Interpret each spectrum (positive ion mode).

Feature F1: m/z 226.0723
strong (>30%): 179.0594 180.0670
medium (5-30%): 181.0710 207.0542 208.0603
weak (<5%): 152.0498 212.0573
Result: Reads as calcium adduct ion (CaC6H18O6+). This scan alone may not settle the call. Elutes at 292 s.

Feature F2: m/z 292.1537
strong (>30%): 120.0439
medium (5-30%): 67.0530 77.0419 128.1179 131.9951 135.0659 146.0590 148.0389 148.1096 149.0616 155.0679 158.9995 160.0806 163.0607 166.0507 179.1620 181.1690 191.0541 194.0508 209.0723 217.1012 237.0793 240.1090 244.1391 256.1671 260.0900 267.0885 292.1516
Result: Likely formula C16H21NO4 ([M+H]+, ion C16H22NO4+). Elutes at 332 s.
Candidates for C16H21NO4 [M+H]+, with the chance of each: (3-oxo-1,4-benzoxazin-4-yl) octanoate, CCCCCCCC(=O)ON1C(=O)COc2ccccc21: 0.32 | CCCC(CCO)N1C(=O)C2(OCCO2)c2ccccc21: 0.04 | none of these: 0.64
Fragment ions: 292.1516 = C16H22NO4+ (precursor) | 166.0507 = C8H8NO3+ | 148.0389 = C8H6NO2+ | 146.0590 = C9H8NO+ | 135.0659 = C5H11O4+ | 120.0439 = C7H6NO+ | 67.0530 = C5H7+

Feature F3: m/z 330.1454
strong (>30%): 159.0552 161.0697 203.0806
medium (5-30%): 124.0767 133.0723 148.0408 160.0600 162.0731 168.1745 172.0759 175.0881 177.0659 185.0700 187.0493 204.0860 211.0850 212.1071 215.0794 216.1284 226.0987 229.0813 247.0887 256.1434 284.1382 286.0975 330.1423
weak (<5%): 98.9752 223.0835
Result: Likely formula C17H19N3O4 ([M+H]+, ion C17H20N3O4+). Elutes at 225 s.
Fragment ions: 330.1423 = C17H20N3O4+ (precursor) | 284.1382 = C16H18N3O2+ (CH2O2 lost) | 256.1434 = C15H18N3O+ (C2H2O3 lost) | 215.0794 = C12H11N2O2+ | 212.1071 = C14H14NO+ | 211.0850 = C13H11N2O+ | 203.0806 = C11H11N2O2+ | 187.0493 = C10H7N2O2+ | 185.0700 = C11H9N2O+ | 177.0659 = C9H9N2O2+ | 172.0759 = C11H10NO+ | 161.0697 = C9H9N2O+ | 159.0552 = C9H7N2O+

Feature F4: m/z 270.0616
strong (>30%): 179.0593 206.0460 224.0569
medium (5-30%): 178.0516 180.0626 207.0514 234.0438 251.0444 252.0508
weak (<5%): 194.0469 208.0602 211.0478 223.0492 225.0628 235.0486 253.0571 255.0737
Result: Best ion formula, uncertain: C8H16NO7S+. Elutes at 278 s.
Fragment ions: 234.0438 = C8H12NO5S+ (2 H2O lost) | 224.0569 = C7H14NO5S+ (CH2O2 lost) | 206.0460 = C7H12NO4S+ (CH2O2 + H2O lost) | 178.0516 = C6H12NO3S+ (C2H4O4 lost)

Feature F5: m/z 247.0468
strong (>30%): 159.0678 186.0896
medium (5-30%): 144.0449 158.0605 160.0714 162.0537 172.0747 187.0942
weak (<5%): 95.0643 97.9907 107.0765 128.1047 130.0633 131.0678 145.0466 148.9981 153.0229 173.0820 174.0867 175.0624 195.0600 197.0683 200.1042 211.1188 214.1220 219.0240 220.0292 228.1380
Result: The ion is C13H8N2NaO2+. This ion alone may not settle the call. Much of the strong signal is not assigned to this ion. Elutes at 293 s.

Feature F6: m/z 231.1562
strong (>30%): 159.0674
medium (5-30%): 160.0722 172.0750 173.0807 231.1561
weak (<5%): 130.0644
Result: Likely formula C15H19NO ([M+H]+, ion C15H20NO+). The selected precursor is its M+1 isotope peak. Elutes at 293 s.

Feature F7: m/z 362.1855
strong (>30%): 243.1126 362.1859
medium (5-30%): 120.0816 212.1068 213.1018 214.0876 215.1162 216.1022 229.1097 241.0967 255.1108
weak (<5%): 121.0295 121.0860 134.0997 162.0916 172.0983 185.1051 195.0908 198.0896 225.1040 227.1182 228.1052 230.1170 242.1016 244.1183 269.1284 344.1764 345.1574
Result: Best ion formula, uncertain: C22H24N3O2+. Elutes at 328 s.
Fragment ions: 362.1859 = C22H24N3O2+ (precursor) | 345.1574 = C22H21N2O2+ (NH3 lost) | 344.1764 = C22H22N3O+ (H2O lost) | 269.1284 = C16H17N2O2+ (C6H7N lost) | 255.1108 = C15H15N2O2+ | 243.1126 = C14H15N2O2+ | 241.0967 = C14H13N2O2+ | 230.1170 = C14H16NO2+ | 229.1097 = C14H15NO2+• | 227.1182 = C14H15N2O+ | 216.1022 = C13H14NO2+ | 215.1162 = C13H15N2O+ | 213.1018 = C13H13N2O+ | 212.1068 = C14H14NO+ | 198.0896 = C13H12NO+ | 195.0908 = C13H11N2+ | 162.0916 = C10H12NO+ | 120.0816 = C8H10N+

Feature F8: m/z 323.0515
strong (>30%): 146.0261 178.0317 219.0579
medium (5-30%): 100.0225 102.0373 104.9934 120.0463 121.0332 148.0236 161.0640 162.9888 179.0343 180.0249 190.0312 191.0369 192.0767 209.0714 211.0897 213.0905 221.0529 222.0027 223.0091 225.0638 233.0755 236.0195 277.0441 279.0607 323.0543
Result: Tentatively CN1C(C(=O)O)CSC1c1csc(-c2ccccc2O)n1 (C14H14N2O3S2, [M+H]+). Elutes at 242 s.
Candidates for C14H14N2O3S2 [M+H]+, with the chance of each: CN1C(C(=O)O)CSC1c1csc(-c2ccccc2O)n1: 0.66 | none of these: 0.34
Fragment ions: 323.0543 = C14H15N2O3S2+ (precursor) | 279.0607 = C13H15N2OS2+ (CO2 lost) | 277.0441 = C13H13N2OS2+ (CH2O2 lost) | 236.0195 = C11H10NOS2+ (C3H5NO2 lost) | 233.0755 = C12H13N2OS+ (C2H2O2S lost) | 222.0027 = C10H8NOS2+ | 219.0579 = C11H11N2OS+ | 213.0905 = C14H13O2+ | 209.0714 = C13H9N2O+ | 190.0312 = C10H8NOS+ | 178.0317 = C9H8NOS+ | 162.9888 = C5H7O2S2+ | 148.0236 = C5H10NS2+ | 146.0261 = C5H8NO2S+ | 120.0463 = C4H10NOS+ | 102.0373 = C4H8NS+ | 100.0225 = C4H6NS+

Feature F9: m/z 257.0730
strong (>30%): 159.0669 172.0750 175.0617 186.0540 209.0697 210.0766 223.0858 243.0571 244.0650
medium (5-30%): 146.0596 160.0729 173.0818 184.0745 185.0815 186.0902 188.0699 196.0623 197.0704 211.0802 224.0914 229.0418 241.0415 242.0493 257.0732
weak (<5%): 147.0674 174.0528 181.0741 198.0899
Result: Reads as calcium adduct ion (CaC10H19NO2S+). Elutes at 347 s.

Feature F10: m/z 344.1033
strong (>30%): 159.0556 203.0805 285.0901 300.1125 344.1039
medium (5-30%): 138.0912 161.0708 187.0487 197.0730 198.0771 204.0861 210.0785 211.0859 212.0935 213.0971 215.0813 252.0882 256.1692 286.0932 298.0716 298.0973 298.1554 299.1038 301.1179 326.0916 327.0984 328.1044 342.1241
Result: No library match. Candidate ion formulas, none certain: C17H15FN3O4+ (84% of fragment height); C20H14N3O3+ (83% of fragment height). The first would be C17H14FN3O4 as [M+H]+. If C17H15FN3O4+: fragments: 326.0916 C17H13FN3O3+, 300.1125 C16H15FN3O2+, 299.1038 C16H15N2O4+, 298.0973 C16H13FN3O2+, 203.0805 C11H11N2O2+, 197.0730 C9H10FN2O2+, 187.0487 C10H7N2O2+. Neutral losses: CO2 to 300.1125, CH2O2 to 298.0973. Elutes at 245 s.

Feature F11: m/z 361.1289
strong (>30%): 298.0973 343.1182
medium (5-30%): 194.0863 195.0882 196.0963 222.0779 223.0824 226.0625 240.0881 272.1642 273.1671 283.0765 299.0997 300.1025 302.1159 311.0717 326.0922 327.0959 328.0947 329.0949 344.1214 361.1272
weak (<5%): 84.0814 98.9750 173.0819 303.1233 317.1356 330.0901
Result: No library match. Candidate ion formulas, none certain: C18H22N2O4P+ (86% of fragment height). The first would be C18H21N2O4P as [M+H]+. If C18H22N2O4P+: peaks explained: 343.1182 C18H20N2O3P+, 330.0901 C17H17NO4P+, 326.0922 C18H17NO3P+, 226.0625 C10H13NO3P+, 195.0882 C6H16N2O3P+. Neutral losses: H2O to 343.1182, H2O + NH3 to 326.0922. Elutes at 259 s.

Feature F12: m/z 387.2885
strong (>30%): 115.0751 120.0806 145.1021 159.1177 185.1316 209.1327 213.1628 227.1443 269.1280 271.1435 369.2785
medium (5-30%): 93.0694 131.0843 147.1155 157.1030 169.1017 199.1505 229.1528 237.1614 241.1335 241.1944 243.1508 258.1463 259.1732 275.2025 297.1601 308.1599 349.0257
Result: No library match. Formula: undetermined. Neutral losses: H2O to 369.2785. Fragments with one fitting formula: 169.1017 C13H13+, 120.0806 C8H10N+, 93.0694 C7H9+. Possible markers: 120.0806 (phenylalanine immonium). Elutes at 362 s.

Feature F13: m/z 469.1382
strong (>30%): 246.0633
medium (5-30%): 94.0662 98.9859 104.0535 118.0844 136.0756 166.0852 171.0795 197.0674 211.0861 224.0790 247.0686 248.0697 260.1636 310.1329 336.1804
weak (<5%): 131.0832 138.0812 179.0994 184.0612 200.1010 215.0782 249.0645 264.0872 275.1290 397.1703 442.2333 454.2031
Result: Likely phenazine-1-carboxamide, NC(=O)c1cccc2nc3ccccc3nc12 (C13H9N3O, [2M+Na]+). This ion alone may not settle the call. Elutes at 240 s.
Fragment ions: 310.1329 = C21H16N3+ | 264.0872 = C14H10N5O+ | 246.0633 = C13H9N3NaO+ | 211.0861 = C13H11N2O+ | 197.0674 = C10H10N2NaO+ | 171.0795 = C12H11O+ | 136.0756 = C8H10NO+

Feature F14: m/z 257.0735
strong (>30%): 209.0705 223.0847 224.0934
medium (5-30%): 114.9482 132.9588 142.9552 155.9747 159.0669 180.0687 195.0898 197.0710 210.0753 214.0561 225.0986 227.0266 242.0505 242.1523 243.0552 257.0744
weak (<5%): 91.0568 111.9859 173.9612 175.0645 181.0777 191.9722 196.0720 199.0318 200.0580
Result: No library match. Candidate ion formulas, none certain: C14H13N2OS+ (69% of fragment height). The first would be C14H12N2OS as [M+H]+. If C14H13N2OS+: fragments: 227.0266 C12H7N2OS+, 223.0847 C14H11N2O+, 209.0705 C13H9N2O+, 199.0318 C11H7N2S+, 197.0710 C12H9N2O+, 195.0898 C13H11N2+, 111.9859 C4H2NOS+. Neutral losses: CH4S to 209.0705. Elutes at 252 s.

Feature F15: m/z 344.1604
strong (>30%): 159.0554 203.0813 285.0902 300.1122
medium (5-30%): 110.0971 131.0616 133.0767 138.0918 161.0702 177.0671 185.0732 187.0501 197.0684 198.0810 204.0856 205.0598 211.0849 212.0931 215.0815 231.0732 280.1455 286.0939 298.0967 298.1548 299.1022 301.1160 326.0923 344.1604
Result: Reads as calcium adduct ion (CaC14H28N2O5+). Elutes at 246 s.

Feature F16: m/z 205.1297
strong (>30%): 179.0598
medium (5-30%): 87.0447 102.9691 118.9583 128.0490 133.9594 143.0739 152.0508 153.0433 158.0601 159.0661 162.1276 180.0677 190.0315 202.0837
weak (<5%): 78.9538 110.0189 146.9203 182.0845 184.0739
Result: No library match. Formula: undetermined. Elutes at 261 s.

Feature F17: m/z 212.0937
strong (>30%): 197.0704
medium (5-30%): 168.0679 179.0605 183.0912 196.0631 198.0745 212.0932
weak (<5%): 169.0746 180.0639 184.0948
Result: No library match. Candidate ion formulas, none certain: C7H18NO4S+ (64% of fragment height). Elutes at 298 s.

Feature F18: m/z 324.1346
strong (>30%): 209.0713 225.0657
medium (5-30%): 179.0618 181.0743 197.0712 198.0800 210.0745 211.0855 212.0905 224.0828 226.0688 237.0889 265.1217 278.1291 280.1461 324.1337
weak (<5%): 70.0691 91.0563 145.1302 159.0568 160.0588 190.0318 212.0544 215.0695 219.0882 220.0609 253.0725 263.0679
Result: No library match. Formula: undetermined. Neutral losses: CO2 to 280.1461, CH2O2 to 278.1291. Elutes at 247 s.

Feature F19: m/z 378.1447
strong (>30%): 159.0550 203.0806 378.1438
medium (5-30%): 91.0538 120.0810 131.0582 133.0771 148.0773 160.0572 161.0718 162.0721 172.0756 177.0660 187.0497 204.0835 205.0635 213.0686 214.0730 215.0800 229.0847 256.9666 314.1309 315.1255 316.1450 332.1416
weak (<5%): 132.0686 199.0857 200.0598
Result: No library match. Formula: undetermined. Neutral losses: CH2O2 + H2O to 314.1309. Fragments with one fitting formula: 120.0810 C8H10N+, 91.0538 C7H7+. Possible markers: 120.0810 (phenylalanine immonium). Elutes at 256 s.

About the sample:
Sample origin: Pseudomonas aeruginosa
Acquired on: impact
Medium: SCFM3 artificial sputum medium
Time: 72 h
Setting: static 24-well plate, 37 C
Strain: PAO1
Porcine gastric mucin % w/v: 0.5
Data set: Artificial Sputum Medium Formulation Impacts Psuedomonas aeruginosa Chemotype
Tags: artificial sputum medium, ASM, Biofilm
Repository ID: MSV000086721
